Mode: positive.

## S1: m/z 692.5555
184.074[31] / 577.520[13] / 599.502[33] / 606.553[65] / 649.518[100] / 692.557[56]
Reads as inorganic or metal-containing ion. Estimated probability 0.80. Elutes at 6.4 min.

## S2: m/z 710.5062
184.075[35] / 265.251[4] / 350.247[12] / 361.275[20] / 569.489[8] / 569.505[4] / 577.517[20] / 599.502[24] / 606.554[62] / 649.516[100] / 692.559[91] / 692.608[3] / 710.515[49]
Best ion formula, uncertain: C40H73NO7P+. A better scan would help confirm this. Elutes at 6.4 min.

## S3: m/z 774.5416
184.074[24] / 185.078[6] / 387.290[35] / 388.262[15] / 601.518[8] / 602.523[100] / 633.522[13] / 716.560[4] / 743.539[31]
Best ion formula, uncertain: C45H77NO7P+. Elutes at 6.4 min.

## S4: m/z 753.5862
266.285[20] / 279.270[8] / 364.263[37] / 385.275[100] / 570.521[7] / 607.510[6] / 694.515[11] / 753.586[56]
A weak lead: SM 36:1;O2, C41H83N2O6P, [M+Na]+. Estimated probability 0.65. Elutes at 6.5 min.
Peak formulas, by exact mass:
- 266.285: C18H36N+
- 279.270: C19H35O+
- 570.521: C36H69NNaO2+ (C5H14NO4P lost)
- 694.515: C38H74NNaO6P+ (C3H9N lost)
- 753.586: precursor

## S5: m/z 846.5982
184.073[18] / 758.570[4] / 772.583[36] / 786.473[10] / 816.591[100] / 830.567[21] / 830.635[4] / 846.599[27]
Best ion formula, uncertain: C49H85NO8P+. Elutes at 6.5 min.
Peak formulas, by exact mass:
- 184.073: C5H15NO4P+
- 816.591: C48H83NO7P+ (CH2O lost)
- 830.567: C48H81NO8P+ (CH4 lost)
- 846.599: precursor

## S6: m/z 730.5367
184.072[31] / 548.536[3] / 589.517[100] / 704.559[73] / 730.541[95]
Best ion formula, uncertain: C40H77NO8P+. Elutes at 6.6 min.

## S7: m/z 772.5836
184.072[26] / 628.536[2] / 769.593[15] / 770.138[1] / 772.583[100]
Best ion formula, uncertain: C43H83NO8P+. Estimated probability 0.89. Elutes at 6.7 min.
Peak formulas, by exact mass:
- 184.072: C9H12O4+•
- 772.583: precursor

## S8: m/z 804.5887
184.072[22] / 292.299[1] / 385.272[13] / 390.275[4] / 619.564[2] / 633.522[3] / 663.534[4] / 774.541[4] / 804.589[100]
Best ion formula, uncertain: C47H83NO7P+. Estimated probability 0.79. Elutes at 6.7 min.
Peak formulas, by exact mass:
- 292.299: C20H38N+
- 390.275: C20H41NO4P+
- 619.564: C40H75O4+ (C7H8NO3P lost)
- 774.541: C45H77NO7P+ (C2H6 lost)
- 804.589: precursor

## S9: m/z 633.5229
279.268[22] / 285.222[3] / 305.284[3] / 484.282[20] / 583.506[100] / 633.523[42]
Tentative formulas, best first: C43H69O3+, score 0.76. Top candidate: [M+H]+ of C43H68O3. Assuming C43H69O3+: fragment formulas: 583.506 C39H67O3+, 279.268 C19H35O+. Elutes at 6.7 min.

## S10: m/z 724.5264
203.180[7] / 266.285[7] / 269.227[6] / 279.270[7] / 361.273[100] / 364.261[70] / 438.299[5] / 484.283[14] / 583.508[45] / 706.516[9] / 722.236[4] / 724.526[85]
A weak lead: PE O-36:5, C41H74NO7P, [M+H]+. Estimated probability 0.59. Elutes at 6.7 min.
Peak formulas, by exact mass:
- 203.180: C15H23+
- 266.285: C18H36N+
- 269.227: C20H29+
- 279.270: C19H35O+
- 361.273: C23H37O3+
- 364.261: C18H39NO4P+
- 438.299: C21H45NO6P+
- 484.283: C25H43NO6P+
- 583.508: C39H67O3+ (C2H8NO4P lost)
- 706.516: C41H73NO6P+ (H2O lost)
- 724.526: precursor

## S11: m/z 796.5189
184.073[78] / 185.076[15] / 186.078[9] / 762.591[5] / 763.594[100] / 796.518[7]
Best ion formula, uncertain: C45H76NNaO7P+. This ion alone may not settle the call. Elutes at 6.7 min.

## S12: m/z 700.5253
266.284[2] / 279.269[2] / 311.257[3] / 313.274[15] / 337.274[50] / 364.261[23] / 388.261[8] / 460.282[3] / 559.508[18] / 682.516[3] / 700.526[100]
A weak lead: PE O-34:3, C39H74NO7P, [M+H]+. Estimated probability 0.57. Elutes at 6.7 min.
Peak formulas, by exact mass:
- 311.257: C19H35O3+
- 313.274: C19H37O3+
- 337.274: C21H37O3+
- 364.261: C18H39NO4P+
- 388.261: C20H39NO4P+
- 460.282: C23H43NO6P+
- 559.508: C37H67O3+ (C2H8NO4P lost)
- 682.516: C39H73NO6P+ (H2O lost)
- 700.526: precursor

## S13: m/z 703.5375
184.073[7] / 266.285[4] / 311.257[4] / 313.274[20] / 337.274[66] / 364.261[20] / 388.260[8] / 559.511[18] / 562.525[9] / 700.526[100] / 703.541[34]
Best ion formula, uncertain: C38H76N2O7P+. Estimated probability 0.60. Elutes at 6.7 min.
Peak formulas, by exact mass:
- 184.073: C5H15NO4P+
- 266.285: C18H36N+
- 313.274: C19H37O3+
- 337.274: C21H37O3+
- 364.261: C18H39NO4P+
- 388.260: C20H39NO4P+
- 703.541: precursor

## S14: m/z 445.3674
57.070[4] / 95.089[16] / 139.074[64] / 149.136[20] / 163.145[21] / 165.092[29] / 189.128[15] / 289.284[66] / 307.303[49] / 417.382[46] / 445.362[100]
Low-mass fragments fit 165.092 C10H13O2+, 57.070 C4H9+. Elutes at 6.8 min.

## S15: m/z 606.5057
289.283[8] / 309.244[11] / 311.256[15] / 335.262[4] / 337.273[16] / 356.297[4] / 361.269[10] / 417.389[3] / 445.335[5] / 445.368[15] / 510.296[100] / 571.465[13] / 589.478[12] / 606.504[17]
Best ion formula, uncertain: C37H68NO5+. A better scan would help confirm this. Elutes at 6.8 min.

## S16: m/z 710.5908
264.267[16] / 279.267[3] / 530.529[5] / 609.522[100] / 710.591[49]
Best ion formula, uncertain: C42H80NO7+. This ion alone may not settle the call. Estimated probability 0.83. Elutes at 6.8 min.
Peak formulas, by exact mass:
- 530.529: C36H68NO+ (C6H12O6 lost)
- 609.522: C41H69O3+ (CH11NO4 lost)
- 710.591: precursor

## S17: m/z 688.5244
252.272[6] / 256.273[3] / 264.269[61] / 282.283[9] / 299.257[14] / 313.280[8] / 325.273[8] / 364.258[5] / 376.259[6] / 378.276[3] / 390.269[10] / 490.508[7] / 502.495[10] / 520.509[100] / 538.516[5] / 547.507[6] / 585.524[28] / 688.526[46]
C38H75NO7P+; most likely C38H74NO7P as [M+H]+. No structure assigned. Class: Glycerophospholipids. A better scan would help confirm this. Estimated probability 0.83. Elutes at 6.8 min.
Peak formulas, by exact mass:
- 264.269: C18H34N+
- 299.257: C18H35O3+
- 325.273: C20H37O3+
- 520.509: C34H66NO2+ (C4H9O5P lost)
- 547.507: C36H67O3+ (C2H8NO4P lost)
- 688.526: precursor

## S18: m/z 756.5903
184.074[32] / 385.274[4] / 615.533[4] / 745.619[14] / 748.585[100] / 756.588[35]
Best ion formula, uncertain: C43H83NO7P+. Some main peaks are unassigned, so the spectrum may be mixed. Elutes at 6.8 min.

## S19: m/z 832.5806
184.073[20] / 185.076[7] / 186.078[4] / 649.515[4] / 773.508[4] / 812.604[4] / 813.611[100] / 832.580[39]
Best ion formula, uncertain: C46H84NNaO8P+. A better scan would help confirm this. Some main peaks are unassigned, so the spectrum may be mixed. Elutes at 6.9 min.

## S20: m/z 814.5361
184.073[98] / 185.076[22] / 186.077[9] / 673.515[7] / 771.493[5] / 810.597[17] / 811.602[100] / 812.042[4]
Best ion formula, uncertain: C45H78NNaO8P+. This ion alone may not settle the call. Elutes at 6.9 min.

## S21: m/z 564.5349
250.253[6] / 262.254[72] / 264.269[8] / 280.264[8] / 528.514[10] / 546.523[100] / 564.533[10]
A weak lead: Cer 36:2;O2, C36H69NO3, [M+H]+. Estimated probability 0.58. Elutes at 7.0 min.
Peak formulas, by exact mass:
- 250.253: C17H32N+
- 262.254: C18H32N+
- 264.269: C18H34N+
- 280.264: C18H34NO+
- 528.514: C36H66NO+ (2 H2O lost)
- 546.523: C36H68NO2+ (H2O lost)
- 564.533: precursor

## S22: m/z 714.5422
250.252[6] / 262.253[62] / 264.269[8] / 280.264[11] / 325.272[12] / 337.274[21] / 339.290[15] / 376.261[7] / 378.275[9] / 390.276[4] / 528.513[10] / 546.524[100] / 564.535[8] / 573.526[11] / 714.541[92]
C40H77NO7P+; most likely C40H76NO7P as [M+H]+. No structure assigned. A better scan would help confirm this. Estimated probability 0.77. Elutes at 7.0 min.
Peak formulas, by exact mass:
- 250.252: C17H32N+
- 262.253: C18H32N+
- 264.269: C18H34N+
- 280.264: C18H34NO+
- 337.274: C21H37O3+
- 339.290: C21H39O3+
- 376.261: C19H39NO4P+
- 528.513: C36H66NO+ (C4H11O6P lost)
- 546.524: C36H68NO2+ (C4H9O5P lost)
- 564.535: C36H70NO3+ (C4H7O4P lost)
- 573.526: C38H69O3+ (C2H8NO4P lost)
- 714.541: precursor

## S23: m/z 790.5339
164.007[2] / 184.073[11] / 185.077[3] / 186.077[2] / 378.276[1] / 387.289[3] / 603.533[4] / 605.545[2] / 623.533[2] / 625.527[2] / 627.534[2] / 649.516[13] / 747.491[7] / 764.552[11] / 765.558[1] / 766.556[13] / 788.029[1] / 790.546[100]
Best ion formula, uncertain: C45H77NO8P+. Elutes at 7.0 min.

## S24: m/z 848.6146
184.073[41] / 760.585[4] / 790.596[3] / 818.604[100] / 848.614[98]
Best ion formula, uncertain: C49H87NO8P+. Elutes at 7.0 min.
Peak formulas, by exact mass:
- 184.073: C5H15NO4P+
- 818.604: C48H85NO7P+ (CH2O lost)
- 848.614: precursor

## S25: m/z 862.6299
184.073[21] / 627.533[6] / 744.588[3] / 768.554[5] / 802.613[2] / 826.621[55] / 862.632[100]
Best ion formula, uncertain: C50H89NO8P+. Elutes at 7.0 min.

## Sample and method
Source: Rattus norvegicus
Preparation in this study: Lipid extraction from supraspinatus muscle.
Material: supraspinatus muscle
Health: rotator cuff tear
Time: 60 days after surgery
Setting: left shoulder
Title: Metabolomics Workbench ST000666 - GNPS - Rat Rotator Cuff Lipidomics
Repository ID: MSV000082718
